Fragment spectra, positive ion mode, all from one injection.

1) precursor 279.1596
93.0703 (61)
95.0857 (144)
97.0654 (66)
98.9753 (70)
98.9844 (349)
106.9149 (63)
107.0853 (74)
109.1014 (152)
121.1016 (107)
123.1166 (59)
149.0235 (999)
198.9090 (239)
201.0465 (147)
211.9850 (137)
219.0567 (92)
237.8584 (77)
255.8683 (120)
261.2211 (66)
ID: Likely formula C16H22O4 ([M+H]+, ion C16H23O4+). Likely class: Benzene and substituted derivatives. tR 0.1 min.
Peak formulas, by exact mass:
  m/z 149.0235 C8H5O3+ (loss of C8H18O)
  m/z 123.1166 C9H15+ (loss of C7H8O4)
  m/z 121.1016 C9H13+ (loss of C7H10O4)
  m/z 109.1014 C8H13+ (loss of C8H10O4)
  m/z 107.0853 C8H11+ (loss of C8H12O4)
  m/z 97.0654 C6H9O+ (loss of C10H14O3)
  m/z 95.0857 C7H11+ (loss of C9H12O4)
  m/z 93.0703 C7H9+ (loss of C9H14O4)
Structure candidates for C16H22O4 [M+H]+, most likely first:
  Dibutyl phthalate, CCCCOC(=O)c1ccccc1C(=O)OCCCC 0.07
  Diisobutyl phthalate, CC(C)COC(=O)c1ccccc1C(=O)OCC(C)C 0.03
  not listed 0.90

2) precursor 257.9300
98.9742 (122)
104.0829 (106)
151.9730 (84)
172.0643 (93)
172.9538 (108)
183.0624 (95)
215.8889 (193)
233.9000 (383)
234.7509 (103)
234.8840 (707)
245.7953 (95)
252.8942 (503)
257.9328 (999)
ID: Reads as inorganic or metal-containing ion. tR 0.1 min.

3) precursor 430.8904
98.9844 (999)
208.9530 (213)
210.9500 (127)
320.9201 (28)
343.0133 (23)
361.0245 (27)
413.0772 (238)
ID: Reads as inorganic or metal-containing ion. tR 0.2 min.

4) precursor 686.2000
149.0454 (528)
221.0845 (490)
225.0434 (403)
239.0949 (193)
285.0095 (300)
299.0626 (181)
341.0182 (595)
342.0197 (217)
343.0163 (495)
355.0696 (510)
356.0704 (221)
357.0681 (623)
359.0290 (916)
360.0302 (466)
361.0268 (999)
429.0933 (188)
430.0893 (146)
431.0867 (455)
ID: Reads as siloxane background ion. tR 0.4 min.

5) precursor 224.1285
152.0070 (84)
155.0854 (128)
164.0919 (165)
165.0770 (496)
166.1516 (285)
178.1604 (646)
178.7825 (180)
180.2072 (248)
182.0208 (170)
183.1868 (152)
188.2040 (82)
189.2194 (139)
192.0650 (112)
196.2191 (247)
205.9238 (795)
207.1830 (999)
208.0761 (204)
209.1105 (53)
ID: Best ion formula, uncertain: C12H18NO3+. A better scan would help confirm this. Much of the strong signal is not assigned to this ion. tR 0.6 min.

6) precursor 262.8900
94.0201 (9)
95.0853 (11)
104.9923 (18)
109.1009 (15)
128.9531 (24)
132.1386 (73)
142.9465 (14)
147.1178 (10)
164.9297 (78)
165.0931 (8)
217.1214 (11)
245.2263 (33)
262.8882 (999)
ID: Reads as inorganic or metal-containing ion. tR 0.6 min.

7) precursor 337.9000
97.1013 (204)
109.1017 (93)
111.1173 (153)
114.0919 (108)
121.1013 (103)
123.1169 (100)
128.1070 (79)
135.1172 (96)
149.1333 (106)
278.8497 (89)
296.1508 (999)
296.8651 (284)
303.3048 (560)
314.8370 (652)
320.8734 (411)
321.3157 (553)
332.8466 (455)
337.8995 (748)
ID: Losses from the precursor: NH3 to 320.8734. Fragments with one fitting formula: 135.1172 C10H15+, 123.1169 C9H15+, 121.1013 C9H13+, 111.1173 C8H15+, 109.1017 C8H13+, 97.1013 C7H13+. tR 0.6 min.

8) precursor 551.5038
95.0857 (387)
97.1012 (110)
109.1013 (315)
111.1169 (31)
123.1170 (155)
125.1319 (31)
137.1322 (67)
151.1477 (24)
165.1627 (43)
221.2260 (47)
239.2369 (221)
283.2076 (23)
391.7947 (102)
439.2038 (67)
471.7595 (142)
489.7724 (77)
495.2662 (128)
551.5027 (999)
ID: Composition C35H67O4+; not identified further. Likely class: Glycerolipids. tR 0.8 min.
Peak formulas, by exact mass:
  m/z 551.5027 C35H67O4+ (precursor)
  m/z 239.2369 C16H31O+
  m/z 221.2260 C16H29+
  m/z 165.1627 C12H21+
  m/z 151.1477 C11H19+
  m/z 137.1322 C10H17+
  m/z 125.1319 C9H17+
  m/z 123.1170 C9H15+
  m/z 111.1169 C8H15+
  m/z 109.1013 C8H13+
  m/z 97.1012 C7H13+
  m/z 95.0857 C7H11+

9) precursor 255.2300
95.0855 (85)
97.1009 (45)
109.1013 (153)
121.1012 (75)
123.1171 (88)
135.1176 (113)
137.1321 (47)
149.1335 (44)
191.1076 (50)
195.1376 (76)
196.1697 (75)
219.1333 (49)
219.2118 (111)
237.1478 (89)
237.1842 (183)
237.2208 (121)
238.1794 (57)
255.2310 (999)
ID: Best ion formula, uncertain: C16H31O2+. tR 1.0 min.
Peak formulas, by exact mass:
  m/z 255.2310 C16H31O2+ (precursor)
  m/z 237.2208 C16H29O+ (loss of H2O)
  m/z 219.2118 C16H27+ (loss of 2 H2O)
  m/z 137.1321 C10H17+ (loss of C6H14O2)
  m/z 135.1176 C10H15+ (loss of C6H16O2)
  m/z 123.1171 C9H15+ (loss of C7H16O2)
  m/z 121.1012 C9H13+ (loss of C7H18O2)
  m/z 109.1013 C8H13+ (loss of C8H18O2)
  m/z 97.1009 C7H13+ (loss of C9H18O2)
  m/z 95.0855 C7H11+ (loss of C9H20O2)

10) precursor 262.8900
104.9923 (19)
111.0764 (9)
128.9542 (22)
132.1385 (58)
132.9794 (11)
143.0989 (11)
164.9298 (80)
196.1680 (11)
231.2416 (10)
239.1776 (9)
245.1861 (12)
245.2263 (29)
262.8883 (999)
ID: Reads as inorganic or metal-containing ion. A better scan would help confirm this. tR 1.7 min.

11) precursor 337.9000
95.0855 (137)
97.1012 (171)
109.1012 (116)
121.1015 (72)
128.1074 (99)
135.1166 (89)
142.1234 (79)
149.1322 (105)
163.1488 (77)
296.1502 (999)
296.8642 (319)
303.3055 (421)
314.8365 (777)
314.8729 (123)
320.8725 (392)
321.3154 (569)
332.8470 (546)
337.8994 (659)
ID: Losses from the precursor: NH3 to 320.8725. Fragments with one fitting formula: 135.1166 C10H15+, 121.1015 C9H13+, 109.1012 C8H13+, 97.1012 C7H13+, 95.0855 C7H11+. tR 1.7 min.

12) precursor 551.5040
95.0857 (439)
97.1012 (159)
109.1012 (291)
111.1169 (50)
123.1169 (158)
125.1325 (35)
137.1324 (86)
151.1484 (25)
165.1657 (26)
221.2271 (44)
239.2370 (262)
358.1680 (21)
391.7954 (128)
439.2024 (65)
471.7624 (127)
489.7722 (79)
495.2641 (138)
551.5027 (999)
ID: Composition C35H67O4+; not identified further. Likely class: Glycerolipids. tR 1.8 min.
Peak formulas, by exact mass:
  m/z 551.5027 C35H67O4+ (precursor)
  m/z 239.2370 C16H31O+
  m/z 221.2271 C16H29+
  m/z 151.1484 C11H19+
  m/z 137.1324 C10H17+
  m/z 125.1325 C9H17+
  m/z 123.1169 C9H15+
  m/z 111.1169 C8H15+
  m/z 109.1012 C8H13+
  m/z 97.1012 C7H13+
  m/z 95.0857 C7H11+

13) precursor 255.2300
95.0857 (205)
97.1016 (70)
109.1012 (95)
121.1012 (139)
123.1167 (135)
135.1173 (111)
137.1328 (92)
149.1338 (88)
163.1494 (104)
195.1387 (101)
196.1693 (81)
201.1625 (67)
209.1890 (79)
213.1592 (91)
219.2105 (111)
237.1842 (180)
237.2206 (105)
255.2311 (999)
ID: Best ion formula, uncertain: C16H31O2+. tR 2.1 min.

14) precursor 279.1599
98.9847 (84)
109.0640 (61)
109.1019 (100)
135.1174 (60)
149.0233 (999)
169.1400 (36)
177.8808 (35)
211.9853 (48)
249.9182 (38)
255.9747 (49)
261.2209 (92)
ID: Likely formula C16H22O4 ([M+H]+, ion C16H23O4+). Likely class: Benzene and substituted derivatives. tR 2.2 min.
Peak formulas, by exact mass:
  m/z 149.0233 C8H5O3+ (loss of C8H18O)
  m/z 135.1174 C10H15+ (loss of C6H8O4)
  m/z 109.1019 C8H13+ (loss of C8H10O4)
  m/z 109.0640 C7H9O+ (loss of C9H14O3)
Structure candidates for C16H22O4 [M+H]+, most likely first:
  Dibutyl phthalate, CCCCOC(=O)c1ccccc1C(=O)OCCCC 0.30
  Diisobutyl phthalate, CC(C)COC(=O)c1ccccc1C(=O)OCC(C)C 0.07
  MEHP, CCCCC(CC)COC(=O)c1ccccc1C(=O)O 0.05
  not listed 0.58

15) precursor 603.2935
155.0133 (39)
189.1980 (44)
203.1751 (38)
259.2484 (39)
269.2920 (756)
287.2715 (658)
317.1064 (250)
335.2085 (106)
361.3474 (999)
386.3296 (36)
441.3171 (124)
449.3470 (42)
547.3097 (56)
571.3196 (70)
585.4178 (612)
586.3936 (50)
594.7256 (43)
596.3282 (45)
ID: Best ion formula, uncertain: C29H48O11P+. A better scan would help confirm this. tR 2.7 min.
Peak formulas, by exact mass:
  m/z 361.3474 C25H45O+
  m/z 335.2085 C16H31O7+
  m/z 287.2715 C21H35+

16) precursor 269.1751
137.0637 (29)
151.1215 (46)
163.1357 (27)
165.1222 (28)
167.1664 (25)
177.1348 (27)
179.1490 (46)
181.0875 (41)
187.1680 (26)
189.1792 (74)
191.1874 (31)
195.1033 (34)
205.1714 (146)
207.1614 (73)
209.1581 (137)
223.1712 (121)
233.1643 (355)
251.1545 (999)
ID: Composition C15H25O4+; not identified further. A better scan would help confirm this. Much of the strong signal is not assigned to this ion. tR 2.7 min.

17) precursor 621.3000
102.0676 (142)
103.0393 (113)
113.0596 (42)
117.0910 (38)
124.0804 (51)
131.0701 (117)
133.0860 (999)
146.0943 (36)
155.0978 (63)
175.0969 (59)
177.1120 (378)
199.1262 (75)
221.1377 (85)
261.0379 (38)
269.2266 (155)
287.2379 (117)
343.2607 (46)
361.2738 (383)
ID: Fragments with one fitting formula: 103.0393 C4H7O3+. Ranked ion formulas (unconfirmed): C29H50O12P+ (91% of fragment height). tR 2.8 min.

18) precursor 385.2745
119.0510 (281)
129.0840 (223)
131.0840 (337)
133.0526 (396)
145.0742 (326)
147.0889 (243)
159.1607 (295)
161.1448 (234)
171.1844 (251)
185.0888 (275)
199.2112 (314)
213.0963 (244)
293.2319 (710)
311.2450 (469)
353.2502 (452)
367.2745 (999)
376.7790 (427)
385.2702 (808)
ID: Losses from the precursor: CH4O to 353.2502. Fragments with one fitting formula: 171.1844 C10H23N2+, 159.1607 C7H19N4+. tR 3.0 min.

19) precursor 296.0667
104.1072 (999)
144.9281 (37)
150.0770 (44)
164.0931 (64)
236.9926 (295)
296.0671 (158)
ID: Losses from the precursor: C3H9N to 236.9926. Fragments with one fitting formula: 104.1072 C5H14NO+. Possible markers: 104.1072 (choline). tR 3.4 min.

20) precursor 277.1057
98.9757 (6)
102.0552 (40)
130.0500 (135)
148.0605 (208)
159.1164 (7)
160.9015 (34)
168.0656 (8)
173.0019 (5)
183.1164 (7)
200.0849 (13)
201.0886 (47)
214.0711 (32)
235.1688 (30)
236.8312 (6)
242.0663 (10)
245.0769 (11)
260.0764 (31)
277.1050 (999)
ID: Fragments with one fitting formula: 130.0500 C5H8NO3+, 102.0552 C4H8NO2+. tR 3.5 min.

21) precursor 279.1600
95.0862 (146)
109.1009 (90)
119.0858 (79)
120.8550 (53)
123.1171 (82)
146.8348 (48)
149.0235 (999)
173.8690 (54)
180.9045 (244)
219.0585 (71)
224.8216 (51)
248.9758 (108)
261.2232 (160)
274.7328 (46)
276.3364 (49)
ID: Likely formula C16H22O4 ([M+H]+, ion C16H23O4+). Likely class: Benzene and substituted derivatives. A better scan would help confirm this. tR 3.6 min.
Peak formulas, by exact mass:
  m/z 149.0235 C8H5O3+ (loss of C8H18O)
  m/z 123.1171 C9H15+ (loss of C7H8O4)
  m/z 119.0858 C9H11+ (loss of C7H12O4)
  m/z 109.1009 C8H13+ (loss of C8H10O4)
  m/z 95.0862 C7H11+ (loss of C9H12O4)
Structure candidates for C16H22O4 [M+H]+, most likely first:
  Dibutyl phthalate, CCCCOC(=O)c1ccccc1C(=O)OCCCC 0.11
  not listed 0.89

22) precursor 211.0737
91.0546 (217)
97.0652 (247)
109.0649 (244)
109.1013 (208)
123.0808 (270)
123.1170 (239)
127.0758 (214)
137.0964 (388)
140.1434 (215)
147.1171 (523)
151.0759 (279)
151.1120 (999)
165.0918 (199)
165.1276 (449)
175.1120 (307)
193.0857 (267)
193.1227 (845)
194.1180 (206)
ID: Fragments with one fitting formula: 91.0546 C7H7+. Possible markers: 91.0546 (benzyl or tropylium). tR 3.6 min.

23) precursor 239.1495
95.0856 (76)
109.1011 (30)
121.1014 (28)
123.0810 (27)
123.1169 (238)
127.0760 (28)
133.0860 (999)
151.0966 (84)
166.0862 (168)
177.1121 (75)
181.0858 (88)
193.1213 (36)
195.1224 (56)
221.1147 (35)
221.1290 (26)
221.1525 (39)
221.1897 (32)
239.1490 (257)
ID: Likely pentaethylene glycol, OCCOCCOCCOCCOCCO (C10H22O6, [M+H]+). Likely class: Organooxygen compounds. tR 3.7 min.
Peak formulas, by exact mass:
  m/z 239.1490 C10H23O6+ (precursor)
  m/z 195.1224 C8H19O5+ (loss of C2H4O)
  m/z 177.1121 C8H17O4+ (loss of C2H6O2)
  m/z 151.0966 C6H15O4+ (loss of C4H8O2)
  m/z 133.0860 C6H13O3+ (loss of C4H10O3)
  m/z 123.1169 C9H15+ (loss of CH8O6)
  m/z 95.0856 C7H11+ (loss of C3H12O6)
Structure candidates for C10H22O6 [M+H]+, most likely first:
  pentaethylene glycol, OCCOCCOCCOCCOCCO 0.72
  not listed 0.28

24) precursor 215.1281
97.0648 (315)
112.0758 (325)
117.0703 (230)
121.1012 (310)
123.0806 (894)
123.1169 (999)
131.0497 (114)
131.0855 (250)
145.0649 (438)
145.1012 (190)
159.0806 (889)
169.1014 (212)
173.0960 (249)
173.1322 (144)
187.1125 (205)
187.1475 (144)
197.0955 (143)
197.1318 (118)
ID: Fragments with one fitting formula: 123.1169 C9H15+, 121.1012 C9H13+. tR 4.1 min.

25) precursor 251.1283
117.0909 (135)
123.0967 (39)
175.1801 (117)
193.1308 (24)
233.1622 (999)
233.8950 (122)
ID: Composition C14H19O4+; not identified further. A better scan would help confirm this. Much of the strong signal is not assigned to this ion. tR 4.1 min.

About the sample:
Source: Mus musculus; MERS coronavirus
Acquired on: LTQ Orbitrap Velos
This injection: time: day 2; strain: C57BL/6J-hDPP4; treatment: icMERS-CoV MA1 infection, 5x10^4 pfu; method: lipidomics LC-MS/MS positive mode, LTQ Orbitrap Velos, HSS T3; dose: 5x10^4 pfu; material: lung
Title: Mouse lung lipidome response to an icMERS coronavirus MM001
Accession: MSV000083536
